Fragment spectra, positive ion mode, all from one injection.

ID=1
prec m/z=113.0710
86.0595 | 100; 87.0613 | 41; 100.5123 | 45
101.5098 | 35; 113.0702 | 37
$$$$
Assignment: Losses from the precursor: HCN to 86.0595. Ion C5H9N2O+, likely [M+H]+ of C5H8N2O; structure open. Observed at 6.0 min.

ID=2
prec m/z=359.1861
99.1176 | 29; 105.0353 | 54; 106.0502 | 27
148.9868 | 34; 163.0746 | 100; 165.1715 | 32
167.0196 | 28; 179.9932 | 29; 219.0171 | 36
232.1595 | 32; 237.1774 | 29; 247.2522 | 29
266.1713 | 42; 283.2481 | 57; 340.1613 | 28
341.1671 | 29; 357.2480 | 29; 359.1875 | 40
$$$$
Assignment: Small ions: 106.0502 C3H8NO3+, 99.1176 C7H15+. No formula scored well. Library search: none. Observed at 6.2 min.

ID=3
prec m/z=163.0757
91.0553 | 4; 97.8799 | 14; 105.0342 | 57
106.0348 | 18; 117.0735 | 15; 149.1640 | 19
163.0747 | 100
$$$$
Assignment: Ion formula probably C10H11O2+. A better scan would help confirm this. Observed at 6.2 min.

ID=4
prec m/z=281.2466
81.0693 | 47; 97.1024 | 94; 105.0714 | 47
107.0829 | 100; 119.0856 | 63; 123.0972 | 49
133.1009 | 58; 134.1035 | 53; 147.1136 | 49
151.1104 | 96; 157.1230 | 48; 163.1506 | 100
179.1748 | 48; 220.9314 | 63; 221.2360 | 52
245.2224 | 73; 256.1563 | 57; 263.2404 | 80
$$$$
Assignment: Losses from the precursor: 2 H2O to 245.2224. Small ions: 157.1230 C9H17O2+, 81.0693 C6H9+. No formula scored well. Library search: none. Observed at 6.3 min.

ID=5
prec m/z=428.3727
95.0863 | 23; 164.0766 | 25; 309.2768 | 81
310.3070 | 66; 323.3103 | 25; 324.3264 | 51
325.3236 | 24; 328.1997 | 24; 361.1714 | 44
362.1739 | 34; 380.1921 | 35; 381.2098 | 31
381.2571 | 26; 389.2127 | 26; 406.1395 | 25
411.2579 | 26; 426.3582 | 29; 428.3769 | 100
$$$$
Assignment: Small ions: 95.0863 C7H11+. No formula scored well. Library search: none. Observed at 6.3 min.

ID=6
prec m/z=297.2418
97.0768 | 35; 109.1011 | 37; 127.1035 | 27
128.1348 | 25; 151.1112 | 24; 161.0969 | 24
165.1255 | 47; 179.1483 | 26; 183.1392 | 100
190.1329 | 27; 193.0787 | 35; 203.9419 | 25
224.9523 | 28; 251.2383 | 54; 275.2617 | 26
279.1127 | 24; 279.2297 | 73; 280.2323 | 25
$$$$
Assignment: Losses from the precursor: H2O to 279.2297. Small ions: 109.1011 C8H13+, 97.0768 C5H9N2+. No formula scored well. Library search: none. Observed at 6.5 min.

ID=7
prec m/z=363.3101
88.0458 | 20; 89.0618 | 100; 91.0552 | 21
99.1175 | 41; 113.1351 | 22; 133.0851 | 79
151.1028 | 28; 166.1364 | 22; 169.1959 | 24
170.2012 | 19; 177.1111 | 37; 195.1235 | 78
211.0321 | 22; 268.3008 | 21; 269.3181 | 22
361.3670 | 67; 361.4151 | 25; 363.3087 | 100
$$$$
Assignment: Small ions: 169.1959 C12H25+, 99.1175 C7H15+, 91.0552 C7H7+. Possible markers: 91.0552 (benzyl or tropylium). No formula scored well. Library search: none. Observed at 6.9 min.

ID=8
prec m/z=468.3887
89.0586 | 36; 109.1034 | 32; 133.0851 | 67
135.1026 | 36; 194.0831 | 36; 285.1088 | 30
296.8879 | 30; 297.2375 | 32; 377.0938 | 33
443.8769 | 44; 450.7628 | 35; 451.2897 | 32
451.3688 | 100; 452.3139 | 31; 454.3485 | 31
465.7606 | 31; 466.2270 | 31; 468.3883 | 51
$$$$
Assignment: Small ions: 89.0586 C4H9O2+. Possible markers: 89.0586 (polyethylene glycol unit). No formula scored well. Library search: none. Observed at 6.9 min.

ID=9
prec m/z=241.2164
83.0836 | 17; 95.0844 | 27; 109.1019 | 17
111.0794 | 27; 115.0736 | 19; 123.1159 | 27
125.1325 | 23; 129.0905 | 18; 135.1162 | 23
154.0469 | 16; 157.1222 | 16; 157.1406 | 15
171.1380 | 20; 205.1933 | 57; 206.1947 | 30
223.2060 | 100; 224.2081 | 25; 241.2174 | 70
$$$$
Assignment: Losses from the precursor: 2 H2O to 205.1933. Ion formula probably C15H29O2+. A better scan would help confirm this. Observed at 6.9 min.

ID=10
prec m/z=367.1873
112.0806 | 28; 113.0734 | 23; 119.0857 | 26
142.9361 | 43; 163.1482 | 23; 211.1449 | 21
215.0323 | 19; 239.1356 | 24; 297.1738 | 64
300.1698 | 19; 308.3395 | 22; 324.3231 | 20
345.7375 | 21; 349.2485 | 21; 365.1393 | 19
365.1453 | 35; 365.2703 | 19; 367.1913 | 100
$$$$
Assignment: Small ions: 163.1482 C12H19+, 119.0857 C9H11+. No formula scored well. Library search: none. Observed at 7.0 min.

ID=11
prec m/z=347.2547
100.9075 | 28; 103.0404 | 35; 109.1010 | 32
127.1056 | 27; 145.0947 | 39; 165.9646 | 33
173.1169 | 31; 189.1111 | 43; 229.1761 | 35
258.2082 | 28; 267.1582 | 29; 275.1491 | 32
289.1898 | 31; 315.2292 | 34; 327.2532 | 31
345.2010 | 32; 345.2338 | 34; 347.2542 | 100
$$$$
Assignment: Small ions: 109.1010 C8H13+. No formula scored well. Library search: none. Observed at 7.2 min.

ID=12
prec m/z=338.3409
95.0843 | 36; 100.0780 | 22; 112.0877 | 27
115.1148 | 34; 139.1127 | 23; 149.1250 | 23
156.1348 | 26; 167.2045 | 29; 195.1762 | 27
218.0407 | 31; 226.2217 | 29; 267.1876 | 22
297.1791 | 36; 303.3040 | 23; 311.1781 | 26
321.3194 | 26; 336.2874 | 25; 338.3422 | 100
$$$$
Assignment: Small ions: 139.1127 C9H15O+. No formula scored well. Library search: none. Observed at 7.2 min.

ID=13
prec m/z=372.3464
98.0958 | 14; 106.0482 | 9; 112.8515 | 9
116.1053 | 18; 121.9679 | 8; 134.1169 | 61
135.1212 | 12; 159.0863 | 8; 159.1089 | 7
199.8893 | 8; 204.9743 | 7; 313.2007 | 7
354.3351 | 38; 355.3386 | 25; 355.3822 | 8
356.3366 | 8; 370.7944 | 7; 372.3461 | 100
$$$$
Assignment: Small ions: 134.1169 C6H16NO2+, 98.0958 C6H12N+. No formula scored well. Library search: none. Observed at 7.3 min.

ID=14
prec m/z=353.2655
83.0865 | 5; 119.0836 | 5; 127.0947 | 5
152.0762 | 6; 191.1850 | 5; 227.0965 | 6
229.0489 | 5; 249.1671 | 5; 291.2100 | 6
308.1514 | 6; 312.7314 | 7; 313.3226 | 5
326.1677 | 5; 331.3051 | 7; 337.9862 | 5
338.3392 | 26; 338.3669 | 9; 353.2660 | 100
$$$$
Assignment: Small ions: 83.0865 C6H11+. No formula scored well. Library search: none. Observed at 7.3 min.

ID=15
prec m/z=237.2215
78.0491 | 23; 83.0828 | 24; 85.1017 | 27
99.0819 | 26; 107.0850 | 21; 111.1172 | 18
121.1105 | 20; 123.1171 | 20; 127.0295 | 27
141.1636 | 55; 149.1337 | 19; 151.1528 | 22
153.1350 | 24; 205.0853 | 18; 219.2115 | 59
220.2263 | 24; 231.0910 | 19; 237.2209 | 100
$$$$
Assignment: Small ions: 141.1636 C10H21+, 123.1171 C9H15+, 111.1172 C8H15+, 107.0850 C8H11+, 85.1017 C6H13+. No formula scored well. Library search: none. Observed at 7.3 min.

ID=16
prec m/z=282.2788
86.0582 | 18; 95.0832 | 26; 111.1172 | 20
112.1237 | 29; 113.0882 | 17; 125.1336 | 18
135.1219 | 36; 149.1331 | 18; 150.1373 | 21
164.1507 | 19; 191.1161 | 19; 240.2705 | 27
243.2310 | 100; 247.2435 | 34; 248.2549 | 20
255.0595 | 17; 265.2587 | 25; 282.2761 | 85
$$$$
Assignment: Small ions: 111.1172 C8H15+. No formula scored well. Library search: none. Observed at 7.4 min.

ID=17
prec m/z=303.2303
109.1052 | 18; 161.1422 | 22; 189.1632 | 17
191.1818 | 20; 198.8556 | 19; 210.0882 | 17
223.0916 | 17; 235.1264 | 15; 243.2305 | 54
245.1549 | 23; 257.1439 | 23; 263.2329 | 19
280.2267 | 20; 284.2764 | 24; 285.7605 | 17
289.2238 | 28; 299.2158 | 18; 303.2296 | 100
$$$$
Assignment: Ion formula probably C18H32NaO2+. This ion alone may not settle the call. Some main peaks are unassigned, so the spectrum may be mixed. Observed at 7.4 min.

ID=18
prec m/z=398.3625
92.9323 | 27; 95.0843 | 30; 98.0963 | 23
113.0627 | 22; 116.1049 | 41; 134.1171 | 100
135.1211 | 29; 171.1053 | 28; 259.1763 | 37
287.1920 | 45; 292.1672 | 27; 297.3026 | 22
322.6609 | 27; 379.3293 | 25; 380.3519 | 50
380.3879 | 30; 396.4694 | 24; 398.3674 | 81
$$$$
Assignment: Small ions: 134.1171 C6H16NO2+, 98.0963 C6H12N+. No formula scored well. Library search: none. Observed at 7.4 min.

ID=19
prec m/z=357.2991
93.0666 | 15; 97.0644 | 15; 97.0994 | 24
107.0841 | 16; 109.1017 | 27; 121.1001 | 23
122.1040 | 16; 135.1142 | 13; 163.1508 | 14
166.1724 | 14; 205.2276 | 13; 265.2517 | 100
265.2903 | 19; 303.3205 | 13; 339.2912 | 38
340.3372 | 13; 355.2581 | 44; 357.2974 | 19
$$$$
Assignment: Small ions: 109.1017 C8H13+. No formula scored well. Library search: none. Observed at 7.4 min.

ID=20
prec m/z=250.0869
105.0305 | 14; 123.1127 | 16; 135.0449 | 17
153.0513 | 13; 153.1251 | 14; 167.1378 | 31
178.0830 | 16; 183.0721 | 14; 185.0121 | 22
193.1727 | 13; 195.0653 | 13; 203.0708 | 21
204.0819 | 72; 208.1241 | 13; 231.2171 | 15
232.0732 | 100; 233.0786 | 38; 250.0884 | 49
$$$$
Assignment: Losses from the precursor: H2O to 232.0732. Ion formula probably C16H12NO2+. May be an in-source fragment. Observed at 7.5 min.

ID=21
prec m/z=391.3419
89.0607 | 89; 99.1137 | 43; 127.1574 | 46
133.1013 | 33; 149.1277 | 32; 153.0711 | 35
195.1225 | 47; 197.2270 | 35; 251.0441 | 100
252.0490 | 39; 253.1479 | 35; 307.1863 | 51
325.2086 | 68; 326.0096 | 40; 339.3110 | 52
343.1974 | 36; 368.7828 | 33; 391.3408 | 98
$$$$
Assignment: Small ions: 149.1277 C6H17N2O2+, 133.1013 C10H13+, 89.0607 C4H9O2+. Possible markers: 89.0607 (polyethylene glycol unit). No formula scored well. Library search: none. Observed at 7.6 min.

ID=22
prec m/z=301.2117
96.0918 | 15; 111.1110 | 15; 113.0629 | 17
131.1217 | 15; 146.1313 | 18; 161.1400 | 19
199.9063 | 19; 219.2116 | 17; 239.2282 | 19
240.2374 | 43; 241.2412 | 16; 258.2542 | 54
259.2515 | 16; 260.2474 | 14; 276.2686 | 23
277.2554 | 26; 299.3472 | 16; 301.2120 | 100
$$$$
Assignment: No formula scored well. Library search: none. Observed at 7.7 min.

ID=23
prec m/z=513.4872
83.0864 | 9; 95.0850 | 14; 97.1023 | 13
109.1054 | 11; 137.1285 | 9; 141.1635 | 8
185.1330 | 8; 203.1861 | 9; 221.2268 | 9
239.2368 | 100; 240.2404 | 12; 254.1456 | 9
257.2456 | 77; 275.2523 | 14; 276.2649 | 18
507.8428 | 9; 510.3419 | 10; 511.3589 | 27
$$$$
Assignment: Possibly a dimer of the ion at 257.2456. Small ions: 141.1635 C10H21+, 95.0850 C7H11+, 83.0864 C6H11+. No formula scored well. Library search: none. Observed at 7.7 min.

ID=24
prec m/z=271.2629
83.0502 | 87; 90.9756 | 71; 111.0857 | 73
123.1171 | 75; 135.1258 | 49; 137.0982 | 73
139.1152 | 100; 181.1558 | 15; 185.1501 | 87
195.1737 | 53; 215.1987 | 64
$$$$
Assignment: Losses from the precursor: C4H8 to 215.1987. No formula scored well. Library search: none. Observed at 8.0 min.

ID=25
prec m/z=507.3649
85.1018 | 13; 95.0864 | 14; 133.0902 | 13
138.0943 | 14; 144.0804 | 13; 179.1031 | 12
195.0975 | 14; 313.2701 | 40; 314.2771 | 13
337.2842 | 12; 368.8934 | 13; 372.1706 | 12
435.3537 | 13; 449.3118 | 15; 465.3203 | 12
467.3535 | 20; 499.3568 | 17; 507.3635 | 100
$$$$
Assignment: Small ions: 144.0804 C10H10N+, 95.0864 C7H11+, 85.1018 C6H13+. No formula scored well. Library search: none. Observed at 8.5 min.

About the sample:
Organism or sample type: Homo sapiens
Mass spectrometer: maXis
Method: C18 reverse phase, ESI positive, maXis
Clinical group: healthy
Material: hand skin swab
Extract: ethanol-water (1:1)
Dataset: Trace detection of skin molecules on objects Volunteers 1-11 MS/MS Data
